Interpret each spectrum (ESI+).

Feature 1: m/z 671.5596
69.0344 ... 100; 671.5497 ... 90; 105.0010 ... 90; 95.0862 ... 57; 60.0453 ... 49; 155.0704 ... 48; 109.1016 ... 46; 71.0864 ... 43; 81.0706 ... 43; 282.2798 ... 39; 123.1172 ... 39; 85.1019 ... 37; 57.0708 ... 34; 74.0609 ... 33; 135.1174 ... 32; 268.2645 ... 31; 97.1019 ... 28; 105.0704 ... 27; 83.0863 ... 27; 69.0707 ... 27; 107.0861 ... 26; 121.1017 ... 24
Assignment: By mass alone: 135.1174 C10H15+, 121.1017 C9H13+, 109.1016 C8H13+, 107.0861 C8H11+, 105.0704 C8H9+, 97.1019 C7H13+, 95.0862 C7H11+, 85.1019 C6H13+, 83.0863 C6H11+, 81.0706 C6H9+, 74.0609 C3H8NO+, 71.0864 C5H11+, 69.0707 C5H9+, 69.0344 C4H5O+, 60.0453 C2H6NO+, 57.0708 C4H9+. No formula scored well. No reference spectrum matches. Observed at 9.3 min.

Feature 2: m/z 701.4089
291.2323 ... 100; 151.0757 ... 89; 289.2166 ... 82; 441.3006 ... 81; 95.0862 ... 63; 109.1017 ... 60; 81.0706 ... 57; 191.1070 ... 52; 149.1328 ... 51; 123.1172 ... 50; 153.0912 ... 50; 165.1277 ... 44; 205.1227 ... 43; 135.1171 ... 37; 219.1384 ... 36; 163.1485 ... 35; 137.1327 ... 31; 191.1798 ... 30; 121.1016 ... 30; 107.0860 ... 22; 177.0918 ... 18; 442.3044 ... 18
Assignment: Ion formula probably C42H63KO4P+. Another ion of the same compound would help confirm this. Estimated probability 0.76. Observed at 9.3 min.
Peak formulas, by exact mass: 191.1798: C14H23+; 165.1277: C11H17O+; 163.1485: C12H19+; 149.1328: C11H17+; 137.1327: C10H17+; 135.1171: C10H15+; 121.1016: C9H13+; 109.1017: C8H13+; 107.0860: C8H11+; 95.0862: C7H11+; 81.0706: C6H9+

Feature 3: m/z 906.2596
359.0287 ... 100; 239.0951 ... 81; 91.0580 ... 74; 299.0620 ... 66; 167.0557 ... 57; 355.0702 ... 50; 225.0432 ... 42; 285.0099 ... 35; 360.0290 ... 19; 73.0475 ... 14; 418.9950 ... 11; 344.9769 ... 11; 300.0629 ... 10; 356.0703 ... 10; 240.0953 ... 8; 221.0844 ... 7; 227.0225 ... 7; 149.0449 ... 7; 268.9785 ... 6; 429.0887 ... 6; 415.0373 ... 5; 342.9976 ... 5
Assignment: Likely siloxane background ion. Estimated probability 0.95. Observed at 9.3 min.

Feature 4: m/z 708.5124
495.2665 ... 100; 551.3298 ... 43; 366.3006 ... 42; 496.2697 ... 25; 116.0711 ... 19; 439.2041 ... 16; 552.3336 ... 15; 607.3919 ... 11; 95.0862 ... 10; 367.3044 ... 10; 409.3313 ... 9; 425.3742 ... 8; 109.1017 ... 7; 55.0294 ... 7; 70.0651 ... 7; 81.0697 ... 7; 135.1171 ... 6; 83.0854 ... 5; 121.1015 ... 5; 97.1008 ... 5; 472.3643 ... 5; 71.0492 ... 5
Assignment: By mass alone: 135.1171 C10H15+, 121.1015 C9H13+, 116.0711 C5H10NO2+, 109.1017 C8H13+, 95.0862 C7H11+, 83.0854 C6H11+, 81.0697 C6H9+, 70.0651 C4H8N+, 55.0294 C2H3N2+. No formula scored well. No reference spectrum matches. Observed at 9.3 min.

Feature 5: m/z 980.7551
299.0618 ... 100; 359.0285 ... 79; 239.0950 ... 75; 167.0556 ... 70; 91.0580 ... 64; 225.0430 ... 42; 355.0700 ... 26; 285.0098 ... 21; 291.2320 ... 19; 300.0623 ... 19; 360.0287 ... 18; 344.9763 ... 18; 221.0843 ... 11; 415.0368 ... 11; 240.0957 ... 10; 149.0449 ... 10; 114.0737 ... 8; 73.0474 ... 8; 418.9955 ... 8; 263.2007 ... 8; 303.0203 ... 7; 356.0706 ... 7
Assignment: Likely siloxane background ion. Estimated probability 0.95. Observed at 9.3 min.

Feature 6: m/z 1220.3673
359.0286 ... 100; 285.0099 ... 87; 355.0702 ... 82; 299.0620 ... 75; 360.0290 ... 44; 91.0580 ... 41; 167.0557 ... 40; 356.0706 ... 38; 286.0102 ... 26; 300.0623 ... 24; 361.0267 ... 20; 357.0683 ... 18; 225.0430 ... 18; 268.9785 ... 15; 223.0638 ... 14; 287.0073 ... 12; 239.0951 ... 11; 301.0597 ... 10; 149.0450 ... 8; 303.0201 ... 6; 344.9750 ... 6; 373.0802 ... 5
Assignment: Likely siloxane background ion. Estimated probability 0.95. Observed at 9.3 min.

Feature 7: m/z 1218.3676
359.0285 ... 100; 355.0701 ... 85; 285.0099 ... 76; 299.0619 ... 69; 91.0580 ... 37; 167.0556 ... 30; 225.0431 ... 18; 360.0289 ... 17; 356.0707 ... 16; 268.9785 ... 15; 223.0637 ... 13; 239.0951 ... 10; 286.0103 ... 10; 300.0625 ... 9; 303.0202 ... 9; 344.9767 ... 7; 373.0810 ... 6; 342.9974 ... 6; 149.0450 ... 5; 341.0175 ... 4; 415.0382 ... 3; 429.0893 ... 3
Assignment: Likely siloxane background ion. Estimated probability 0.95. Observed at 9.3 min.

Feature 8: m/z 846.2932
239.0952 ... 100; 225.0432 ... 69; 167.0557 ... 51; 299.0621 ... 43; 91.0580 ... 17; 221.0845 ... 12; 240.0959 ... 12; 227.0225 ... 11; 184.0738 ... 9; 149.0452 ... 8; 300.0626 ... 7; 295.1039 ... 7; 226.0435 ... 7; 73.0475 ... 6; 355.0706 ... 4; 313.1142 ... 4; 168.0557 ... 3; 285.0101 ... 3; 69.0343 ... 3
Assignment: Likely siloxane background ion. Estimated probability 0.95. Observed at 9.3 min.

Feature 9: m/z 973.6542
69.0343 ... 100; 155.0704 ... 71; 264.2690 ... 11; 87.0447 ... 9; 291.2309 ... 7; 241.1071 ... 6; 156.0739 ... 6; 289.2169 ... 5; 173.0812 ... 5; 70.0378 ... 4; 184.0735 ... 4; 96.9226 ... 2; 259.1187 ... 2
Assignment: By mass alone: 87.0447 C4H7O2+, 69.0343 C4H5O+. No formula scored well. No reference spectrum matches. Observed at 9.3 min.

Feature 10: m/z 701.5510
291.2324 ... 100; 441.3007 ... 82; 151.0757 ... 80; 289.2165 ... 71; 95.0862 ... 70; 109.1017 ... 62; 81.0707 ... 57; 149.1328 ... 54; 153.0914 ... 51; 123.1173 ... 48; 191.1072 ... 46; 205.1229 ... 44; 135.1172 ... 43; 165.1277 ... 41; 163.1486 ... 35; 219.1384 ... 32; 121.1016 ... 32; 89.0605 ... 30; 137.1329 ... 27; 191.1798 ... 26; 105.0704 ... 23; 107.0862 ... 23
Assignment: By mass alone: 163.1486 C12H19+, 149.1328 C11H17+, 137.1329 C10H17+, 135.1172 C10H15+, 121.1016 C9H13+, 109.1017 C8H13+, 107.0862 C8H11+, 105.0704 C8H9+, 95.0862 C7H11+, 89.0605 C4H9O2+, 81.0707 C6H9+. No formula scored well. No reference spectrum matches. Observed at 9.3 min.

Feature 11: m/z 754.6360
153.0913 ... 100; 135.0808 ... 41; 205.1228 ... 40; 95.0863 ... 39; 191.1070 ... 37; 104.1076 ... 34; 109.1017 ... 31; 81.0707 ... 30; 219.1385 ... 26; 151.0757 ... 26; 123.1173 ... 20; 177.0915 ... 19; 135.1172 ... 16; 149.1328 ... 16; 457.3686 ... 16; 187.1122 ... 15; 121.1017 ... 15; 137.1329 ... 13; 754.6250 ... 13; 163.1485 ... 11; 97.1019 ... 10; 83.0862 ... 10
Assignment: Tentative formulas, best first: C48H84NO5+ 0.78. If C48H84NO5+: assigned ions: 457.3686 C30H49O3+, 219.1385 C14H19O2+, 205.1228 C13H17O2+, 191.1070 C12H15O2+, 187.1122 C13H15O+, 177.0915 C11H13O2+, 163.1485 C12H19+, 153.0913 C9H13O2+, 151.0757 C9H11O2+, 149.1328 C11H17+, 137.1329 C10H17+, 135.1172 C10H15+, 135.0808 C9H11O+, 121.1017 C9H13+, 109.1017 C8H13+, 97.1019 C7H13+, 95.0863 C7H11+, 83.0862 C6H11+, 81.0707 C6H9+. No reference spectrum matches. Observed at 9.3 min.

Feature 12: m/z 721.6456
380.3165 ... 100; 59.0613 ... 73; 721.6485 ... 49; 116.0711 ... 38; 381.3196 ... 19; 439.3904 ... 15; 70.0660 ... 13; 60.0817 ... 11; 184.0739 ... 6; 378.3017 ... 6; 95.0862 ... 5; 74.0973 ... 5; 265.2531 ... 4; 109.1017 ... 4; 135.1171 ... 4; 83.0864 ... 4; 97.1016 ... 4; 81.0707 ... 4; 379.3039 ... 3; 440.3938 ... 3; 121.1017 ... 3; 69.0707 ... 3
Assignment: Tentative formulas, best first: C44H85N2O5+ 0.80. If C44H85N2O5+: fragment formulas: 439.3904 C26H51N2O3+, 380.3165 C23H42NO3+, 378.3017 C23H40NO3+, 265.2531 C18H33O+, 135.1171 C10H15+, 116.0711 C5H10NO2+, 109.1017 C8H13+, 95.0862 C7H11+, 74.0973 C4H12N+, 70.0660 C4H8N+, 60.0817 C3H10N+, 59.0613 C2H7N2+. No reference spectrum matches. Observed at 9.4 min.

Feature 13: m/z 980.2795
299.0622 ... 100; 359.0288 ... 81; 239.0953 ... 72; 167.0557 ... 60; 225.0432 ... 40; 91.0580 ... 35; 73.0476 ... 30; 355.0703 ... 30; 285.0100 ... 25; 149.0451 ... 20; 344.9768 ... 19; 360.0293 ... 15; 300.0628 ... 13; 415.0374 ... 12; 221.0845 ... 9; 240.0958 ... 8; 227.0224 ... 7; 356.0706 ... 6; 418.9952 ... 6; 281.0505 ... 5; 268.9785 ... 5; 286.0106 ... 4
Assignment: Likely siloxane background ion. Estimated probability 0.95. Observed at 9.4 min.

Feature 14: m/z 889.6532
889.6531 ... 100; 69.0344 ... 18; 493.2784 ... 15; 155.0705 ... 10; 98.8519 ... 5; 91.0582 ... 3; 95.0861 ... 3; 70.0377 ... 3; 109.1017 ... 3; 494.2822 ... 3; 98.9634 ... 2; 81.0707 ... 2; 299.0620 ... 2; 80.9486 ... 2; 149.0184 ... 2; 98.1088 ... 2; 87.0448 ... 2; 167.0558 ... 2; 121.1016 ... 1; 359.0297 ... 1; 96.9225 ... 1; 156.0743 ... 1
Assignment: By mass alone: 121.1016 C9H13+, 109.1017 C8H13+, 95.0861 C7H11+, 87.0448 C4H7O2+, 81.0707 C6H9+, 69.0344 C4H5O+. No formula scored well. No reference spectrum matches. Observed at 9.4 min.

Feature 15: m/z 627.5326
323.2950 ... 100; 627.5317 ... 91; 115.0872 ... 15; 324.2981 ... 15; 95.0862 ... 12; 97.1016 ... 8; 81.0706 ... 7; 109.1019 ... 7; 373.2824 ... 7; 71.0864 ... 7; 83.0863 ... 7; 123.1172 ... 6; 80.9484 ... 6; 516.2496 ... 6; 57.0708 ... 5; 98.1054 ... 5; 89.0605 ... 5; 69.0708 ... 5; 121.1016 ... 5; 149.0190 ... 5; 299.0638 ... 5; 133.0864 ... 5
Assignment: C39H72NaO4+; most likely C39H72O4 as [M+Na]+. No structure assigned. Class: Fatty Acyls. Estimated probability 0.88. Observed at 9.4 min.
Candidates for C39H72O4 [M+Na]+, with the chance of each: 30% 2-[(Z)-octadec-9-enoyl]oxypropyl (Z)-octadec-9-enoate, CCCCCCCCC=CCCCCCCCC(=O)OCC(C)OC(=O)CCCCCCCC=CCCCCCCCC; 19% 3-[(Z)-octadec-9-enoyl]oxypropyl (Z)-octadec-9-enoate, CCCCCCCCC=CCCCCCCCC(=O)OCCCOC(=O)CCCCCCCC=CCCCCCCCC; 51% none of these
Peak formulas, by exact mass: 627.5317: C39H72NaO4+ (precursor); 121.1016: C9H13+; 109.1019: C8H13+; 97.1016: C7H13+; 95.0862: C7H11+; 83.0863: C6H11+; 81.0706: C6H9+; 71.0864: C5H11+; 69.0708: C5H9+; 57.0708: C4H9+

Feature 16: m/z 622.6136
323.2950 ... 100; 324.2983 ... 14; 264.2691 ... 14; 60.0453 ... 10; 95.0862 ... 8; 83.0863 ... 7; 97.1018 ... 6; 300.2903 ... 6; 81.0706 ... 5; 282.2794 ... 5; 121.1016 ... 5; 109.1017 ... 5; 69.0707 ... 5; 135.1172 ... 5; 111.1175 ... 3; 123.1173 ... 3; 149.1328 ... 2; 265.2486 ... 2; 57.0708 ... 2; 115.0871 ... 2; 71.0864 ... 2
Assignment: Likely the lipid Cer 40:1;O2 (C40H79NO3, [M+H]+). Estimated probability 0.71. Observed at 9.4 min.
Peak formulas, by exact mass: 323.2950: C21H39O2+; 300.2903: C18H38NO2+; 282.2794: C18H36NO+; 264.2691: C18H34N+; 135.1172: C10H15+; 121.1016: C9H13+; 109.1017: C8H13+; 97.1018: C7H13+; 95.0862: C7H11+; 83.0863: C6H11+; 81.0706: C6H9+; 69.0707: C5H9+; 60.0453: C2H6NO+

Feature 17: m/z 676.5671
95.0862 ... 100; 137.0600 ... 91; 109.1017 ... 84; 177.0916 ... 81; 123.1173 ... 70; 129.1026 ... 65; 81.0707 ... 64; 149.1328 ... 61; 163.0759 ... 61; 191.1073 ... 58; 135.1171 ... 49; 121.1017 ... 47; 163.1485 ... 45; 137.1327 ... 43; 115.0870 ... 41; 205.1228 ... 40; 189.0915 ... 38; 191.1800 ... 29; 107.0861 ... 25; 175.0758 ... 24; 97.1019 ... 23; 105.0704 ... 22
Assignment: By mass alone: 163.1485 C12H19+, 149.1328 C11H17+, 137.1327 C10H17+, 135.1171 C10H15+, 121.1017 C9H13+, 115.0870 C5H11N2O+, 109.1017 C8H13+, 107.0861 C8H11+, 105.0704 C8H9+, 97.1019 C7H13+, 95.0862 C7H11+, 81.0707 C6H9+. Tentative formulas, best first: C37H78N3O5S+ 0.28. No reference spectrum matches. Observed at 9.4 min.

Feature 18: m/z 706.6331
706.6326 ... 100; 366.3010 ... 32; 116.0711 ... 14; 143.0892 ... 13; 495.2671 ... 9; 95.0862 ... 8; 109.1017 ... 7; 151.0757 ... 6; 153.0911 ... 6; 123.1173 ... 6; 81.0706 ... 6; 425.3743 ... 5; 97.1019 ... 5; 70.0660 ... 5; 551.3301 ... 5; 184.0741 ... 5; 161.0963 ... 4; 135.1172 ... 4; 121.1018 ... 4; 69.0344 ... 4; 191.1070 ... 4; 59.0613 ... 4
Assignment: Likely the lipid Cer 42:0;O4 (C42H85NO5, [M+Na]+). Another ion of the same compound would help confirm this. Estimated probability 0.79. Observed at 9.4 min.
Peak formulas, by exact mass: 706.6326: C42H85NNaO5+ (precursor); 191.1070: C12H15O2+; 161.0963: C11H13O+; 153.0911: C9H13O2+; 151.0757: C9H11O2+; 135.1172: C10H15+; 121.1018: C9H13+; 116.0711: C5H10NO2+; 109.1017: C8H13+; 97.1019: C7H13+; 95.0862: C7H11+; 81.0706: C6H9+; 70.0660: C4H8N+; 69.0344: C4H5O+

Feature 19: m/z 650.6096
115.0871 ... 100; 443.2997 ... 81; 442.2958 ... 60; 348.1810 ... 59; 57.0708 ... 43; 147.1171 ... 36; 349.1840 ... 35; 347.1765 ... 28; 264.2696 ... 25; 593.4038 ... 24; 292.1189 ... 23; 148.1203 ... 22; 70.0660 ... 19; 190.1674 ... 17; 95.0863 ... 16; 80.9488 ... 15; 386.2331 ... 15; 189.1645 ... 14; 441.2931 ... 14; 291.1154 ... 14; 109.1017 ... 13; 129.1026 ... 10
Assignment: By mass alone: 147.1171 C11H15+, 129.1026 C6H13N2O+, 115.0871 C5H11N2O+, 109.1017 C8H13+, 95.0863 C7H11+, 70.0660 C4H8N+, 57.0708 C4H9+. No formula scored well. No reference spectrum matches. Observed at 9.4 min.

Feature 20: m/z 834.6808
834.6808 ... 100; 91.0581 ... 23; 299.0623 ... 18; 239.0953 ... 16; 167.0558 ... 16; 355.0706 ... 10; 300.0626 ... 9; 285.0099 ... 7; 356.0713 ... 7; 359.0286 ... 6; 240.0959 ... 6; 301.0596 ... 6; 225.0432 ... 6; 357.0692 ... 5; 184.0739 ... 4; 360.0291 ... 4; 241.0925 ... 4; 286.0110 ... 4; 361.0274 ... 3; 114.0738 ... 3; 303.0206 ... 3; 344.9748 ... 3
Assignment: The ion is C48H93NNaO8+. Another ion of the same compound would help confirm this. Observed at 9.4 min.

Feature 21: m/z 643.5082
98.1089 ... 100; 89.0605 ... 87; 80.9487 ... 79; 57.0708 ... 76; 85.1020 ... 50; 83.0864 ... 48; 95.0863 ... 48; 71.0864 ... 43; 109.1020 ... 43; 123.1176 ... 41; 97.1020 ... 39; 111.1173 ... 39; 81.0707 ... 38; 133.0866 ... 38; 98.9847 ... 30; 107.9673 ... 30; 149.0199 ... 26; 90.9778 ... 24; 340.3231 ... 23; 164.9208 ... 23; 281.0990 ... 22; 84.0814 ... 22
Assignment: By mass alone: 133.0866 C6H13O3+, 111.1173 C8H15+, 109.1020 C8H13+, 97.1020 C7H13+, 95.0863 C7H11+, 89.0605 C4H9O2+, 85.1020 C6H13+, 84.0814 C5H10N+, 83.0864 C6H11+, 81.0707 C6H9+, 71.0864 C5H11+, 57.0708 C4H9+. No formula scored well. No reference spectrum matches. Observed at 9.5 min.

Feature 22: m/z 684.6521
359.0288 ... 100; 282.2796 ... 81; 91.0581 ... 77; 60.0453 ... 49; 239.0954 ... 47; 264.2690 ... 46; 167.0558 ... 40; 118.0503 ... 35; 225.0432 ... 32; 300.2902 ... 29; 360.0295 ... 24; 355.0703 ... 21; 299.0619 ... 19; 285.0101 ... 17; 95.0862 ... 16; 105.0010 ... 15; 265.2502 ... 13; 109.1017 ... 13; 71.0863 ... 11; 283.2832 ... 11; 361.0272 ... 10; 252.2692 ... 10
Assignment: The ion is C42H86NO5+. Observed at 9.5 min.

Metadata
Sample origin: Mus musculus
Instrument: Q Exactive Plus
Sample metadata: material: cells; treatment: imidacloprid; strain: Neuro-2a
Dataset: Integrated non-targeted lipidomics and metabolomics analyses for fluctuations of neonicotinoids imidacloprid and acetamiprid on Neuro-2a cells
